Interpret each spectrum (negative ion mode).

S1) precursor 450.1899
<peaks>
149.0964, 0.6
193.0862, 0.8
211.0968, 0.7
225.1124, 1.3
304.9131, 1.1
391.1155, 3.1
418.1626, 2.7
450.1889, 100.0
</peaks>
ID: Precursor loses CH4O to 418.1626, C3H9N to 391.1155. Candidate ion formulas, none certain: C19H33NO9P- (87% of fragment height). If right, neutral C19H34NO9P, [M-H]-. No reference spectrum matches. CE 10.

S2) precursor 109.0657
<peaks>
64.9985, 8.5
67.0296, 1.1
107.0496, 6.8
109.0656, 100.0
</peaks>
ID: Ion C7H9O-, likely [M-H]- of C7H10O; structure open. CE 10.

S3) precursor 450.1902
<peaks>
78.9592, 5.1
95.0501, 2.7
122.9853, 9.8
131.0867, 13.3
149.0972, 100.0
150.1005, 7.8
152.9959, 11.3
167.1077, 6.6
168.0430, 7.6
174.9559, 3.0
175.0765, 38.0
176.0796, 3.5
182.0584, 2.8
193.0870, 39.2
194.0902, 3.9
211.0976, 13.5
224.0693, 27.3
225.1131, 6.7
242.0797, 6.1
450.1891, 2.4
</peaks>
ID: Small ions: 167.1077 C10H15O2-, 149.0972 C10H13O-, 131.0867 C10H11-. No formula scored well. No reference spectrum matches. CE 30.

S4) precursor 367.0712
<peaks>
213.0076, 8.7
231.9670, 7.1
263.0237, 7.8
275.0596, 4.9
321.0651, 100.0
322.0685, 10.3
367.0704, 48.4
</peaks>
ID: Precursor loses CH2O2 to 321.0651. Candidate ion formulas, none certain: C13H19O10S- (83% of fragment height). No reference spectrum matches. CE 10.

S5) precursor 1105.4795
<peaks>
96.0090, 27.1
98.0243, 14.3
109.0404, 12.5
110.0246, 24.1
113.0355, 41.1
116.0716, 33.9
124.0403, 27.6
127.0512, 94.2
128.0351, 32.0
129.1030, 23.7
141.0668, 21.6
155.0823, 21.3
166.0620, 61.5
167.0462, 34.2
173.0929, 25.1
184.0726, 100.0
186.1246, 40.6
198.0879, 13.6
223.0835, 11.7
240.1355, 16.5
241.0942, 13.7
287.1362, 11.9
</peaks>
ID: Small ions: 173.0929 C7H13N2O3-, 128.0351 C5H6NO3-, 127.0512 C5H7N2O2-, 124.0403 C6H6NO2-, 116.0716 C5H10NO2-, 113.0355 C4H5N2O2-, 110.0246 C5H4NO2-, 96.0090 C4H2NO2-. No formula scored well. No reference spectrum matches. CE 50.

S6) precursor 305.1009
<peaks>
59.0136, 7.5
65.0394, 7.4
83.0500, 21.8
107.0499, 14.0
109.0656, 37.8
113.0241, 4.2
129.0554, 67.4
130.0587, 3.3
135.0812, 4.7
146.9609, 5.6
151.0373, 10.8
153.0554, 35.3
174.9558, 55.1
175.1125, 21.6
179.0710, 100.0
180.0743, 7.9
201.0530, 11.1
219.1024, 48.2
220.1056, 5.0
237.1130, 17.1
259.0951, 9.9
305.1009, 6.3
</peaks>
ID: Small ions: 153.0554 C8H9O3-, 129.0554 C6H9O3-, 109.0656 C7H9O-, 107.0499 C7H7O-, 83.0500 C5H7O-, 65.0394 C5H5-, 59.0136 C2H3O2-. No formula scored well. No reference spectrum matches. CE 20.

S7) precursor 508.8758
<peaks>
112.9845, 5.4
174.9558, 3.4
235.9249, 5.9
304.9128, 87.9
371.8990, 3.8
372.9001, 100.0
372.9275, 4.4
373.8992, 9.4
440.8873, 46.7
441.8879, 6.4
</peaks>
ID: Reads as inorganic or metal-containing ion. (p = 0.80). CE 10.

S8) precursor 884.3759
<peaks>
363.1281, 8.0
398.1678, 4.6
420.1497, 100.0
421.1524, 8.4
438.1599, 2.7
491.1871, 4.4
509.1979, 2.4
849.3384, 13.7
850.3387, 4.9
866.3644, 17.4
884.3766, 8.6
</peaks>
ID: Precursor loses H2O to 866.3644, H2O + NH3 to 849.3384. Ion C38H55N9NaO14-, likely [M+Na-2H]- of C38H57N9O14; structure open. Another ion of the same compound would help confirm this. (p = 0.83). CE 25.

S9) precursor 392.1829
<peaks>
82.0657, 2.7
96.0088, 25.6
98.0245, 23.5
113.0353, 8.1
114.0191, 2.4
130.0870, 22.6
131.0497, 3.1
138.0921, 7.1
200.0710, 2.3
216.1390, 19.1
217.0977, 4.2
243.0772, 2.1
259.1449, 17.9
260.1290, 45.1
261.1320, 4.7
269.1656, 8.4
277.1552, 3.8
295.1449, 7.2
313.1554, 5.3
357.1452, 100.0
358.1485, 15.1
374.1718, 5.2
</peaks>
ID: Precursor loses H2O + NH3 to 357.1452. [M-H]- of C19H27N3O6; a weak lead is Asp-Phe-Ile, CCC(C)C(NC(=O)C(Cc1ccccc1)NC(=O)C(N)CC(=O)O)C(=O)O or something close to it. Likely class: Polypeptides. (p = 0.52). CE 30.
Candidates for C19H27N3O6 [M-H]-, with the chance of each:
  30% Asp-Phe-Leu, CC(C)CC(NC(=O)C(Cc1ccccc1)NC(=O)C(N)CC(=O)O)C(=O)O
  18% Asp-Phe-Ile, CCC(C)C(NC(=O)C(Cc1ccccc1)NC(=O)C(N)CC(=O)O)C(=O)O
  52% something else

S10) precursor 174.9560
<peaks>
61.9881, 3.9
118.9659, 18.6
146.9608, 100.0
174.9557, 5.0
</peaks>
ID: Reads as calcium adduct ion (CaC3H3O6-). (p = 0.89). CE 20.

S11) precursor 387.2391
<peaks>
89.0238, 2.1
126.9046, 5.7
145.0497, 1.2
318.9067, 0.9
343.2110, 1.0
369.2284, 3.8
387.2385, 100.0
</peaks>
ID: Precursor loses H2O to 369.2284. Best ion formula, uncertain: C20H35O7-. (p = 0.65). CE 20.
Candidates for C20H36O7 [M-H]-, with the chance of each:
  39% 5,6-Dihydroxyprostaglandin F1a, CCCCCC(O)C=CC1C(O)CC(O)C1CC(O)C(O)CCCC(=O)O
  61% something else

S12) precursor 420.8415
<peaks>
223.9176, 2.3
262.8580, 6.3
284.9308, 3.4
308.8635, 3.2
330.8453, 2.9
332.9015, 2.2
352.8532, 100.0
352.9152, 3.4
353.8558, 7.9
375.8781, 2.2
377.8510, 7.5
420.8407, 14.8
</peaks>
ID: Reads as inorganic or metal-containing ion. (p = 0.80). CE 10.

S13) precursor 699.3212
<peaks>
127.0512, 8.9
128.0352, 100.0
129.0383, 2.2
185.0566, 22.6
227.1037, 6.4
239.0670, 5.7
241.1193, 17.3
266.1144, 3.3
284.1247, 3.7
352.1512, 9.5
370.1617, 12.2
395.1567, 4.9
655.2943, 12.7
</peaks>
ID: Small ions: 128.0352 C5H6NO3-, 127.0512 C5H7N2O2-. No formula scored well. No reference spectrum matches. CE 30.

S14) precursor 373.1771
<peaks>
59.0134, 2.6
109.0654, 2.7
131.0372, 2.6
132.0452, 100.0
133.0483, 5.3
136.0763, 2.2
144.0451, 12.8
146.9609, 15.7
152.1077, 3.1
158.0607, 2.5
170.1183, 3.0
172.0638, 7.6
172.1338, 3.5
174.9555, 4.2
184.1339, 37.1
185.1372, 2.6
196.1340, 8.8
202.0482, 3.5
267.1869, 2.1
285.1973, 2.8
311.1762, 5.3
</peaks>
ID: Best ion formula, uncertain: C20H25N2O5-. (p = 0.57). CE 50.

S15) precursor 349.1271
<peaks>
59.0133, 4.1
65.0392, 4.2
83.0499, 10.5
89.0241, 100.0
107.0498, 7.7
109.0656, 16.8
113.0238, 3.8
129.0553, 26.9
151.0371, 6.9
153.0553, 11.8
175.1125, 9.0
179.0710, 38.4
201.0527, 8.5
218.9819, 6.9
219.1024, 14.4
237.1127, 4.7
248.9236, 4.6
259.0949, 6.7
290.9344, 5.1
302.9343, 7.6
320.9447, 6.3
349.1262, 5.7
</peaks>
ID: Small ions: 153.0553 C8H9O3-, 129.0553 C6H9O3-, 109.0656 C7H9O-, 107.0498 C7H7O-, 89.0241 C3H5O3-, 83.0499 C5H7O-. No formula scored well. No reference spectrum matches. CE 25.

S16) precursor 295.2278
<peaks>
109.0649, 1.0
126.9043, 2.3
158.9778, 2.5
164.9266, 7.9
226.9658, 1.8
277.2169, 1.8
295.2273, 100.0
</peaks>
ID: Precursor loses H2O to 277.2169. Ion formula C18H31O3-; adduct and structure open. CE 10.

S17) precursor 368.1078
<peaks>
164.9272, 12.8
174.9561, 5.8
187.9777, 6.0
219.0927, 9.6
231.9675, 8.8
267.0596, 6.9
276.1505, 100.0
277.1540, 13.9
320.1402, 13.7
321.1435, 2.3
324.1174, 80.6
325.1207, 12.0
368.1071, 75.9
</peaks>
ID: Precursor loses CO2 to 324.1174. Candidate ion formulas, none certain: C16H19FN3O4S- (49% of fragment height); C19H18N3O3S- (49% of fragment height). If right, neutral C16H20FN3O4S, [M-H]-. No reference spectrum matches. CE 25.

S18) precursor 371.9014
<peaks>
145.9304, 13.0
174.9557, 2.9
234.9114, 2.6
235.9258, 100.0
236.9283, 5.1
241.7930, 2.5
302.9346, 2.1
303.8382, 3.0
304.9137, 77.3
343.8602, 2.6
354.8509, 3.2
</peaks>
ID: Reads as inorganic or metal-containing ion. (p = 0.80). CE 10.

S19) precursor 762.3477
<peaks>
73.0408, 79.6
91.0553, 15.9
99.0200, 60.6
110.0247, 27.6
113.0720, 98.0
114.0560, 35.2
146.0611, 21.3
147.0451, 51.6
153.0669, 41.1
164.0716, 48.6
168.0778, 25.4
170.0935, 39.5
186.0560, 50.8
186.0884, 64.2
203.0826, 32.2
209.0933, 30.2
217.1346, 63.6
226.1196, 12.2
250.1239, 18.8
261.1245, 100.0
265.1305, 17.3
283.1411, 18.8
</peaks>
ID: Small ions: 170.0935 C7H12N3O2-, 168.0778 C7H10N3O2-, 153.0669 C7H9N2O2-, 114.0560 C5H8NO2-, 113.0720 C5H9N2O-, 110.0247 C5H4NO2-, 99.0200 C3H3N2O2-, 73.0408 C2H5N2O-. No formula scored well. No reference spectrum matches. CE 50.

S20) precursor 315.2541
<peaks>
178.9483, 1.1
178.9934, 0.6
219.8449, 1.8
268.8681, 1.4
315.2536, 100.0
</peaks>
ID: Best ion formula, uncertain: C18H35O4-. CE 10.

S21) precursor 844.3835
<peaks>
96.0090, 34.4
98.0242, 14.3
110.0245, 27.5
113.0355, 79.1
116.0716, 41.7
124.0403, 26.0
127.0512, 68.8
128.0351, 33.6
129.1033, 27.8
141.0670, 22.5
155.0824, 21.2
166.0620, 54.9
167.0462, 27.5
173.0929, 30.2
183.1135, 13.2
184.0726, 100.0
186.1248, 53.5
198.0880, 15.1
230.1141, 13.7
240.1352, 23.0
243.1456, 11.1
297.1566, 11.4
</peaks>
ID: Best ion formula, uncertain: C38H54N9O13-. Another ion of the same compound would help confirm this. (p = 0.89). CE 50.

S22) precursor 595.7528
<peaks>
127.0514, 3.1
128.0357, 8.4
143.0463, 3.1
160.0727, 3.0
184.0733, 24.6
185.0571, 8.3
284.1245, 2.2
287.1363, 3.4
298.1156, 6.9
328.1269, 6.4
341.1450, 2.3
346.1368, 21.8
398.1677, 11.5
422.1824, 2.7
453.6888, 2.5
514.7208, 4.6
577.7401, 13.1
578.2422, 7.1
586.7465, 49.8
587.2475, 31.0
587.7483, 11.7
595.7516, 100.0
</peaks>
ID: Precursor loses H2O to 577.7401. Small ions: 143.0463 C5H7N2O3-, 128.0357 C5H6NO3-, 127.0514 C5H7N2O2-. No formula scored well. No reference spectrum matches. CE 25.

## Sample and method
Source given for the study: Homo sapiens
Project: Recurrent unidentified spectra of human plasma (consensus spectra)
